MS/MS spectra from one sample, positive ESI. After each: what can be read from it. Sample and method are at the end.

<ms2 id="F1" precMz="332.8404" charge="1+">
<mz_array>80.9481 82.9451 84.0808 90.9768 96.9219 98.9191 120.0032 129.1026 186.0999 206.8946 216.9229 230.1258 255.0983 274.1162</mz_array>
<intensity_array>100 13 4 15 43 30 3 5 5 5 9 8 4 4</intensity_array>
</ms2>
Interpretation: Reads as inorganic or metal-containing ion. Retention time: 0.7 min.

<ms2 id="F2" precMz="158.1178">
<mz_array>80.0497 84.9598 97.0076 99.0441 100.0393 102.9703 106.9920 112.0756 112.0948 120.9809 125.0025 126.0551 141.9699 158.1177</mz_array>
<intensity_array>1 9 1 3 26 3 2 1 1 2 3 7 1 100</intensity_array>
<assignment>"" "" "" "C5H7O2+" "C4H6NO2+" "" "" "" "" "" "" "" "" "C8H16NO2+ (precursor)"</assignment>
</ms2>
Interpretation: C8H16NO2+; most likely C8H15NO2 as [M+H]+. No structure assigned. Retention time: 0.8 min.

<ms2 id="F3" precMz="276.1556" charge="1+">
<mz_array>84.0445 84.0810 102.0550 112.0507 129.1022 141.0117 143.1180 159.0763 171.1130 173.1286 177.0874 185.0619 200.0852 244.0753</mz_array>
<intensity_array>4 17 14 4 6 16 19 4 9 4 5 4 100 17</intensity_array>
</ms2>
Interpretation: Composition C11H22N3O5+; not identified further. This scan alone may not settle the call. Some main peaks are unassigned, so the spectrum may be mixed. Retention time: 0.9 min.

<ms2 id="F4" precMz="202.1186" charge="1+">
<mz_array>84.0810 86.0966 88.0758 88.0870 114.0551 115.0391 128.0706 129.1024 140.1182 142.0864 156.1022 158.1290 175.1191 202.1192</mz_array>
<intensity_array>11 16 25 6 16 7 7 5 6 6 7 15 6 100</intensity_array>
<assignment>"C5H10N+" "C5H12N+" "C4H10NO+" "C3H10N3+" "C5H8NO2+" "C5H7O3+" "C6H10NO2+" "C6H13N2O+" "C7H14N3+" "C7H12NO2+" "" "C7H16N3O+" "" "C8H16N3O3+ (precursor)"</assignment>
</ms2>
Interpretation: C8H16N3O3+; most likely C8H15N3O3 as [M+H]+. No structure assigned. Retention time: 0.9 min.
Structure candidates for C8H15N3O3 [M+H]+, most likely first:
0.35 5-(3,3'-dimethylguanidino)-2-oxopentanoate, CN=C(NC)NCCCC(=O)C(=O)O
0.04 2-Oxo-5-(3,3-dimethylguanidine-1-yl)pentanoic acid, CN(C)C(N)=NCCCC(=O)C(=O)O
0.61 other

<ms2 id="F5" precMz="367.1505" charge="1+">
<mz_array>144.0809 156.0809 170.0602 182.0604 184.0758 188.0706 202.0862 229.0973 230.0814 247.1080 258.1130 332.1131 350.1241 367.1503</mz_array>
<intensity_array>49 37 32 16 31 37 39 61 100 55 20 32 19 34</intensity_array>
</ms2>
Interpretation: Neutral losses: NH3 to 350.1241, H2O + NH3 to 332.1131. Ranked ion formulas (unconfirmed): C17H23N2O7+, score 0.92. If right, neutral C17H22N2O7, [M+H]+. Under C17H23N2O7+: assigned ions: 350.1241 C17H20NO7+, 332.1131 C17H18NO6+, 258.1130 C15H16NO3+, 247.1080 C13H15N2O3+, 230.0814 C13H12NO3+, 229.0973 C13H13N2O2+, 202.0862 C12H12NO2+, 188.0706 C11H10NO2+, 184.0758 C12H10NO+, 182.0604 C12H8NO+, 170.0602 C11H8NO+, 156.0809 C11H10N+, 144.0809 C10H10N+. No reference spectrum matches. Retention time: 1.3 min.

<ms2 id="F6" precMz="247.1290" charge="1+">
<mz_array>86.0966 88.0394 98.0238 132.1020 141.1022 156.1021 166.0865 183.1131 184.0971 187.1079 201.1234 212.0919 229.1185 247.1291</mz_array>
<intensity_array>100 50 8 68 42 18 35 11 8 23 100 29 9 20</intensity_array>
<assignment>"C5H12N+" "C3H6NO2+" "C4H4NO2+" "C6H14NO2+" "C7H13N2O+" "C8H14NO2+" "C9H12NO2+" "C9H15N2O2+" "C9H14NO3+" "C8H15N2O3+" "C9H17N2O3+" "C10H14NO4+" "C10H17N2O4+" "C10H19N2O5+ (precursor)"</assignment>
</ms2>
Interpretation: C10H19N2O5+; most likely C10H18N2O5 as [M+H]+. No structure assigned. Likely class: Carboxylic acids and derivatives. Retention time: 1.7 min.
Structure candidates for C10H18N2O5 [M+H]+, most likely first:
0.30 aspartylleucine, CC(C)CC(NC(=O)C(N)CC(=O)O)C(=O)O
0.23 Asp-Ile, CCC(C)C(NC(=O)C(N)CC(=O)O)C(=O)O
0.47 other

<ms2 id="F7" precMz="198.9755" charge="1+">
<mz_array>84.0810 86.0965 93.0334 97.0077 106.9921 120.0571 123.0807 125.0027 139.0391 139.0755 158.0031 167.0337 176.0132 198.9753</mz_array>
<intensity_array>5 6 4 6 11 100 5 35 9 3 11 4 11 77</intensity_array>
<assignment>"" "" "C6H5O+" "" "" "C8H8O+•" "" "" "" "" "" "" "" "C8H8BrO+ (precursor)"</assignment>
</ms2>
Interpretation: Tentative composition C8H8BrO+. Retention time: 2.2 min.

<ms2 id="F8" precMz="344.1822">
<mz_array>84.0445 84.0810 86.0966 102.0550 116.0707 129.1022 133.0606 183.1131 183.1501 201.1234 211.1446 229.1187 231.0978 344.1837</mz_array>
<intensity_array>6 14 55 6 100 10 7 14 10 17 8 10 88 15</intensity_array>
<assignment>"C4H6NO+" "C5H10N+" "C5H12N+" "C4H8NO2+" "C5H10NO2+" "C6H13N2O+" "C4H9N2O3+" "C9H15N2O2+" "C10H19N2O+" "C9H17N2O3+" "C11H19N2O2+" "C10H17N2O4+" "C9H15N2O5+" "C15H26N3O6+ (precursor)"</assignment>
</ms2>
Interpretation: [M+H]+ of C15H25N3O6; a weak lead is Leu-Asp-Pro, CC(C)CC(N)C(=O)NC(CC(=O)O)C(=O)N1CCCC1C(=O)O or something close to it. Likely class: Polypeptides. Retention time: 2.3 min.
Structure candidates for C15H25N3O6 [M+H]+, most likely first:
0.18 Ile-Asp-Pro, CCC(C)C(N)C(=O)NC(CC(=O)O)C(=O)N1CCCC1C(=O)O
0.17 Leu-Asp-Pro, CC(C)CC(N)C(=O)NC(CC(=O)O)C(=O)N1CCCC1C(=O)O
0.65 other

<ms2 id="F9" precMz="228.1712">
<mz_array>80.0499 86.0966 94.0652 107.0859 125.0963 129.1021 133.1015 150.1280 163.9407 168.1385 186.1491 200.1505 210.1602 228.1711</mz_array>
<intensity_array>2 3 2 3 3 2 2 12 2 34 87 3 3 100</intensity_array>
<assignment>"" "" "" "" "" "" "" "C10H16N+" "" "C10H18NO+" "C10H20NO2+" "" "" "C11H22N3O2+ (precursor)"</assignment>
</ms2>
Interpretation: Tentative composition C11H22N3O2+. Retention time: 2.7 min.

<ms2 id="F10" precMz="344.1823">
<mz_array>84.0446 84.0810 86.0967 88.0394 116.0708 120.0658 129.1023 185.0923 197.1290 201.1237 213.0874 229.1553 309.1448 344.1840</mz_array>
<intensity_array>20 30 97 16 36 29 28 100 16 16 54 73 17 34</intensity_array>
<assignment>"C4H6NO+" "C5H10N+" "C5H12N+" "C3H6NO2+" "C5H10NO2+" "C4H10NO3+" "C6H13N2O+" "C8H13N2O3+" "C10H17N2O2+" "C9H17N2O3+" "C9H13N2O4+" "C11H21N2O3+" "C15H21N2O5+" "C15H26N3O6+ (precursor)"</assignment>
</ms2>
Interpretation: [M+H]+ of C15H25N3O6; a weak lead is Asp-Pro-Ile, CCC(C)C(NC(=O)C1CCCN1C(=O)C(N)CC(=O)O)C(=O)O or something close to it. Retention time: 3.0 min.
Structure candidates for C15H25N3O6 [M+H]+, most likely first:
0.34 Asp-Pro-Ile, CCC(C)C(NC(=O)C1CCCN1C(=O)C(N)CC(=O)O)C(=O)O
0.16 Asp-Pro-Leu, CC(C)CC(NC(=O)C1CCCN1C(=O)C(N)CC(=O)O)C(=O)O
0.50 other

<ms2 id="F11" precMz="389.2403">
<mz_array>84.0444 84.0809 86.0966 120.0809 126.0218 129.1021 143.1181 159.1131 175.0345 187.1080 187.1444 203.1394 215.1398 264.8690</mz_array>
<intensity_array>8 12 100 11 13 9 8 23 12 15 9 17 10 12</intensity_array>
<assignment>"C4H6NO+" "C5H10N+" "C5H12N+" "C8H10N+" "" "C6H13N2O+" "C7H15N2O+" "C7H15N2O2+" "C5H7N2O5+" "C8H15N2O3+" "C9H19N2O2+" "C9H19N2O3+" "C10H19N2O3+" ""</assignment>
</ms2>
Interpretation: Tentative composition C17H33N4O6+. Retention time: 3.1 min.

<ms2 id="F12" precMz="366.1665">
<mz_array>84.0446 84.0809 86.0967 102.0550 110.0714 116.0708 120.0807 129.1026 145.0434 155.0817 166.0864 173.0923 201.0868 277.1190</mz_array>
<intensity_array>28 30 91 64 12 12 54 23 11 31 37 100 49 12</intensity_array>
<assignment>"C4H6NO+" "C5H10N+" "C5H12N+" "C4H8NO2+" "C5H8N3+" "C5H10NO2+" "C8H10N+" "C6H13N2O+" "" "C7H11N2O2+" "C9H12NO2+" "C7H13N2O3+" "C8H13N2O4+" "C14H17N2O4+"</assignment>
</ms2>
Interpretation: [M+H]+ of C17H23N3O6; a weak lead is Glu-Ala-Phe, CC(NC(=O)C(N)CCC(=O)O)C(=O)NC(Cc1ccccc1)C(=O)O or something close to it. Retention time: 3.2 min.
Structure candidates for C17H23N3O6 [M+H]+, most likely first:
0.42 Glu-Ala-Phe, CC(NC(=O)C(N)CCC(=O)O)C(=O)NC(Cc1ccccc1)C(=O)O
0.58 other

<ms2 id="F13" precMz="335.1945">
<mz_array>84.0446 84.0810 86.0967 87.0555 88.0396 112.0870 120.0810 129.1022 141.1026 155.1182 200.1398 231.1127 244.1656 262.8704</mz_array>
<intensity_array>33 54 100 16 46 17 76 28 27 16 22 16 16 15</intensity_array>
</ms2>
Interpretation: Fragments with one fitting formula: 155.1182 C8H15N2O+, 141.1026 C7H13N2O+, 129.1022 C6H13N2O+, 120.0810 C8H10N+, 112.0870 C5H10N3+, 88.0396 C3H6NO2+, 87.0555 C3H7N2O+, 86.0967 C5H12N+, 84.0810 C5H10N+, 84.0446 C4H6NO+. Commonly read as 120.0810 (phenylalanine immonium), 86.0967 (leucine or isoleucine immonium), 84.0810 (lysine or pipecolate immonium), though other structures fit. Formula: undetermined. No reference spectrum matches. Retention time: 3.3 min.

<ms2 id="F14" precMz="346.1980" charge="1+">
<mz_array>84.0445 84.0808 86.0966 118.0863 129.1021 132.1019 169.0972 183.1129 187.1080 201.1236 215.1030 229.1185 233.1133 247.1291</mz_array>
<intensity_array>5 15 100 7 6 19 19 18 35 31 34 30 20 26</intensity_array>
<assignment>"C4H6NO+" "C5H10N+" "C5H12N+" "C5H12NO2+" "C6H13N2O+" "C6H14NO2+" "C8H13N2O2+" "C9H15N2O2+" "C8H15N2O3+" "C9H17N2O3+" "C9H15N2O4+" "C10H17N2O4+" "C9H17N2O5+" "C10H19N2O5+"</assignment>
</ms2>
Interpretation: [M+H]+ of C15H27N3O6; a weak lead is Leu-Asp-Val, CC(C)CC(N)C(=O)NC(CC(=O)O)C(=O)NC(C(=O)O)C(C)C or something close to it. Retention time: 3.5 min.

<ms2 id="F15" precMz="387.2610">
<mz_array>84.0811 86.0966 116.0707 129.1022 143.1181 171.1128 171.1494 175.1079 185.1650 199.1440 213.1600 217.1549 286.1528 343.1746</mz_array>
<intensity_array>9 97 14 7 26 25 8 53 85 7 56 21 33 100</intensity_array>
<assignment>"C5H10N+" "C5H12N+" "C5H10NO2+" "C6H13N2O+" "C7H15N2O+" "C8H15N2O2+" "C9H19N2O+" "C7H15N2O3+" "C10H21N2O+" "C10H19N2O2+" "C11H21N2O2+" "C10H21N2O3+" "C13H22N2O5+•" ""</assignment>
</ms2>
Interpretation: C18H35N4O5+; most likely C18H34N4O5 as [M+H]+. No structure assigned. Likely class: Polypeptides. Retention time: 3.5 min.

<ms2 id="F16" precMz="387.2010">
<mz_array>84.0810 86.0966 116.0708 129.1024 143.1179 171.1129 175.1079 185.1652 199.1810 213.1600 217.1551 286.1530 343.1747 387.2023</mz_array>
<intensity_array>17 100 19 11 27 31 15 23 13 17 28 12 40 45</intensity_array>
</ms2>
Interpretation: Fragments with one fitting formula: 171.1129 C8H15N2O2+, 143.1179 C7H15N2O+, 129.1024 C6H13N2O+, 116.0708 C5H10NO2+, 86.0966 C5H12N+, 84.0810 C5H10N+. Commonly read as 86.0966 (leucine or isoleucine immonium), 84.0810 (lysine or pipecolate immonium), though other structures fit. Formula: undetermined. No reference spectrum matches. Retention time: 3.5 min.

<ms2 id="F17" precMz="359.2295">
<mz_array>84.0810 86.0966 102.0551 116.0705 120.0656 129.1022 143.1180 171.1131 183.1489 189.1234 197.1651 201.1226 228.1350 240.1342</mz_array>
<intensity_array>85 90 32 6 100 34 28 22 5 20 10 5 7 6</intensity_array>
<assignment>"C5H10N+" "C5H12N+" "C4H8NO2+" "C5H10NO2+" "C4H10NO3+" "C6H13N2O+" "C7H15N2O+" "C8H15N2O2+" "C10H19N2O+" "C8H17N2O3+" "C11H21N2O+" "C9H17N2O3+" "C10H18N3O3+" "C11H18N3O3+"</assignment>
</ms2>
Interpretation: C16H31N4O5+; most likely C16H30N4O5 as [M+H]+. No structure assigned. Retention time: 3.6 min.

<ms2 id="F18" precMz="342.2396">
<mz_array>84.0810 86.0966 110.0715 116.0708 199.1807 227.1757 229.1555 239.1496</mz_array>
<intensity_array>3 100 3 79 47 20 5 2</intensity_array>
<assignment>"" "C5H12N+" "" "C5H10NO2+" "C11H23N2O+" "C12H23N2O2+" "C11H21N2O3+" ""</assignment>
</ms2>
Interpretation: [M+H]+ of C17H31N3O4; a weak lead is Ile-Ile-Pro, CCC(C)C(N)C(=O)NC(C(=O)N1CCCC1C(=O)O)C(C)CC or something close to it. Likely class: Carboxylic acids and derivatives. Retention time: 3.7 min.
Structure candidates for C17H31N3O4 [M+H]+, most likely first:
0.25 Ile-Ile-Pro, CCC(C)C(N)C(=O)NC(C(=O)N1CCCC1C(=O)O)C(C)CC
0.08 Ile-Leu-Pro, CCC(C)C(N)C(=O)NC(CC(C)C)C(=O)N1CCCC1C(=O)O
0.05 Leu-Ile-Pro, CCC(C)C(NC(=O)C(N)CC(C)C)C(=O)N1CCCC1C(=O)O
0.05 Leu-Leu-Pro, CC(C)CC(N)C(=O)NC(CC(C)C)C(=O)N1CCCC1C(=O)O
0.57 other

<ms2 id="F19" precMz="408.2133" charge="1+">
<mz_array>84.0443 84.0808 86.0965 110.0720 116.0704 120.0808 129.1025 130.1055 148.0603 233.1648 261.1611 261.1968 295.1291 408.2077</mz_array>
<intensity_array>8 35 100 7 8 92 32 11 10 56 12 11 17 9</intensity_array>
<assignment>"C4H6NO+" "C5H10N+" "C5H12N+" "C5H8N3+" "C5H10NO2+" "C8H10N+" "C6H13N2O+" "" "C5H10NO4+" "C14H21N2O+" "" "C16H25N2O+" "C14H19N2O5+" ""</assignment>
</ms2>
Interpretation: C20H30N3O6+; most likely C20H29N3O6 as [M+H]+. No structure assigned. Likely class: Polypeptides. Retention time: 3.8 min.
Structure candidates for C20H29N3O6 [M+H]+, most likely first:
0.28 Leu-Phe-Glu, CC(C)CC(N)C(=O)NC(Cc1ccccc1)C(=O)NC(CCC(=O)O)C(=O)O
0.17 Ile-Phe-Glu, CCC(C)C(N)C(=O)NC(Cc1ccccc1)C(=O)NC(CCC(=O)O)C(=O)O
0.55 other

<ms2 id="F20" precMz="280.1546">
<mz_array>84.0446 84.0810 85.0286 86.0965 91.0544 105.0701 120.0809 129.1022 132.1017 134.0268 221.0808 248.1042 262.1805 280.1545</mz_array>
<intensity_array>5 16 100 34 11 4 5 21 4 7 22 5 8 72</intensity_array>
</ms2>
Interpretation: Neutral losses: C3H9N to 221.0808. Ranked ion formulas (unconfirmed): C15H22NO4+, score 0.86. Under C15H22NO4+: peaks explained: 221.0808 C12H13O4+, 120.0809 C8H10N+, 91.0544 C7H7+, 86.0965 C5H12N+, 85.0286 C4H5O2+, 84.0810 C5H10N+, 84.0446 C4H6NO+. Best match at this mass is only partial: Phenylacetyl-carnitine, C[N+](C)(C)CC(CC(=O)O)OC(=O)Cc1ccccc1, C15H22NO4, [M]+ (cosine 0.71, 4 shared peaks). Retention time: 3.8 min.

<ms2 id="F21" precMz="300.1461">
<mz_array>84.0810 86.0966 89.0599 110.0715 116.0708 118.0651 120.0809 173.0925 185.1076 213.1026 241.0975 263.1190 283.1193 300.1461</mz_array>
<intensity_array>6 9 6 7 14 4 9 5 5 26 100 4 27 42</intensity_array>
<assignment>"C5H10N+" "C5H12N+" "" "C5H8N3+" "C5H10NO2+" "C8H8N+" "C8H10N+" "" "C12H13N2+" "C13H13N2O+" "C14H13N2O2+" "" "C15H15N4O2+" "C15H18N5O2+ (precursor)"</assignment>
</ms2>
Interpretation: C15H18N5O2+; most likely C15H17N5O2 as [M+H]+. No structure assigned. Retention time: 4.3 min.
Structure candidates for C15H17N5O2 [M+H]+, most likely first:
0.11 N=C(N)NCCC=c1[nH]c(=O)c(=Cc2ccccc2)[nH]c1=O (in silico)
0.05 NC(N)=NCCC=C1NC(=O)N(C=Cc2ccccc2)C1=O
0.84 other

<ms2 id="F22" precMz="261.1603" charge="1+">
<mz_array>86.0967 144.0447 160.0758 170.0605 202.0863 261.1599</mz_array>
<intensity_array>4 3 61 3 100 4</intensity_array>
<assignment>"" "" "C10H10NO+" "" "C12H12NO2+" "C15H21N2O2+ (precursor)"</assignment>
</ms2>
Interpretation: [M]+ of C15H21N2O2; best candidate, uncertain: COC(=O)C(Cc1c[nH]c2ccccc12)[N+](C)(C)C. Retention time: 4.3 min.
Structure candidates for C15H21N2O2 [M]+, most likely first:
0.62 COC(=O)C(Cc1c[nH]c2ccccc12)[N+](C)(C)C
0.38 other

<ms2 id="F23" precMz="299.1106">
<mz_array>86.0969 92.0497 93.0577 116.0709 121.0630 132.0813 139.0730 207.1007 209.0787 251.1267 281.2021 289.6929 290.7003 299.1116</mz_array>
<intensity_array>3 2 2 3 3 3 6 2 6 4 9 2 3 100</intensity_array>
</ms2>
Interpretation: Fragments with one fitting formula: 132.0813 C9H10N+, 116.0709 C5H10NO2+, 92.0497 C6H6N+, 86.0969 C5H12N+. Commonly read as 86.0969 (leucine or isoleucine immonium), though other structures fit. Formula: undetermined. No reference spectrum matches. Retention time: 4.5 min.

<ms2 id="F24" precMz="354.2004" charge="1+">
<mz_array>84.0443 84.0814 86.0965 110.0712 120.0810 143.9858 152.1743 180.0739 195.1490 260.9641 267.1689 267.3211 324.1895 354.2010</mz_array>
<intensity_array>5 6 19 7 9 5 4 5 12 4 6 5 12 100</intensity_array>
<assignment>"C4H6NO+" "C5H10N+" "C5H12N+" "C5H8N3+" "C8H10N+" "" "" "C6H11N3NaO2+" "C11H19N2O+" "" "C12H24N2NaO3+" "" "C14H27N3NaO4+" "C15H29N3NaO5+ (precursor)"</assignment>
</ms2>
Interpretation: C15H29N3NaO5+; most likely C15H29N3O5 as [M+Na]+. No structure assigned. Another ion of the same compound would help confirm this. Retention time: 4.5 min.

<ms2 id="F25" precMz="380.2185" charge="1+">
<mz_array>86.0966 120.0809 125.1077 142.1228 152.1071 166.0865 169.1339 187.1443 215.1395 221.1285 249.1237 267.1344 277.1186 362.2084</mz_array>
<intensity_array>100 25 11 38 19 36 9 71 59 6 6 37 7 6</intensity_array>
<assignment>"C5H12N+" "C8H10N+" "C7H13N2+" "C8H16NO+" "C9H14NO+" "C9H12NO2+" "C9H17N2O+" "C9H19N2O2+" "C10H19N2O3+" "C12H17N2O2+" "C13H17N2O3+" "C13H19N2O4+" "C14H17N2O4+" "C19H28N3O4+"</assignment>
</ms2>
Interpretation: [M+H]+ of C19H29N3O5; a weak lead is Ile-Thr-Phe, CCC(C)C(N)C(=O)NC(C(=O)NC(Cc1ccccc1)C(=O)O)C(C)O or something close to it. Likely class: Polypeptides. Retention time: 4.6 min.
Structure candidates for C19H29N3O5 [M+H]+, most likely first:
0.57 Ile-Thr-Phe, CCC(C)C(N)C(=O)NC(C(=O)NC(Cc1ccccc1)C(=O)O)C(C)O
0.08 Leu-Thr-Phe, CC(C)CC(N)C(=O)NC(C(=O)NC(Cc1ccccc1)C(=O)O)C(C)O
0.35 other

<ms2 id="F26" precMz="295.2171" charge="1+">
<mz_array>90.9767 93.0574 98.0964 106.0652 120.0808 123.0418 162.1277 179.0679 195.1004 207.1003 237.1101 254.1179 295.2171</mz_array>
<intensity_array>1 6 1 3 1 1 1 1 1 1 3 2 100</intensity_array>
<assignment>"" "C6H7N+•" "C6H12N+" "C7H8N+" "C8H10N+" "" "C11H16N+" "" "" "" "" "" "C20H27N2+ (precursor)"</assignment>
</ms2>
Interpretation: C20H27N2+; most likely C20H26N2 as [M+H]+. No structure assigned. Retention time: 4.9 min.

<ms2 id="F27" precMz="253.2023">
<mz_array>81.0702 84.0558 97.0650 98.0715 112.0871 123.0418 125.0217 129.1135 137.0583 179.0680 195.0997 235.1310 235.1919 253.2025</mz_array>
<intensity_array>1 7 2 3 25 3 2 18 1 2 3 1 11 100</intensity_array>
<assignment>"C6H9+" "C3H6N3+" "C6H9O+" "C4H8N3+" "C5H10N3+" "" "" "C5H13N4+" "" "" "" "" "C13H23N4+" "C13H25N4O+ (precursor)"</assignment>
</ms2>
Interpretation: Tentative composition C13H25N4O+. Retention time: 5.0 min.

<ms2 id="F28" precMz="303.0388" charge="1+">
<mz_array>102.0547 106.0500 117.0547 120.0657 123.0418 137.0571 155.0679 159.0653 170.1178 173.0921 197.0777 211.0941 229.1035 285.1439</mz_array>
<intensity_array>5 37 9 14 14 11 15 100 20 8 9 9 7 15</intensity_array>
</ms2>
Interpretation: Fragments with one fitting formula: 159.0653 C7H11O4+, 117.0547 C5H9O3+, 106.0500 C3H8NO3+, 102.0547 C4H8NO2+. Formula: undetermined. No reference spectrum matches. Retention time: 5.0 min.

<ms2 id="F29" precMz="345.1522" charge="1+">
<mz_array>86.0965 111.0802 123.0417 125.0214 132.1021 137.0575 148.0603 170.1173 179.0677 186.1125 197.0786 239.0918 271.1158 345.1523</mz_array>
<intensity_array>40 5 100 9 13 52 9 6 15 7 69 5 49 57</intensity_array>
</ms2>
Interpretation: Fragments with one fitting formula: 170.1173 C9H16NO2+, 132.1021 C6H14NO2+, 111.0802 C7H11O+, 86.0965 C5H12N+. Commonly read as 86.0965 (leucine or isoleucine immonium), though other structures fit. Formula: undetermined. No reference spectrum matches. Retention time: 5.3 min.

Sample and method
Source given for the study: Coral
Acquired on: Q Exactive
Project: Coral Organelles
MassIVE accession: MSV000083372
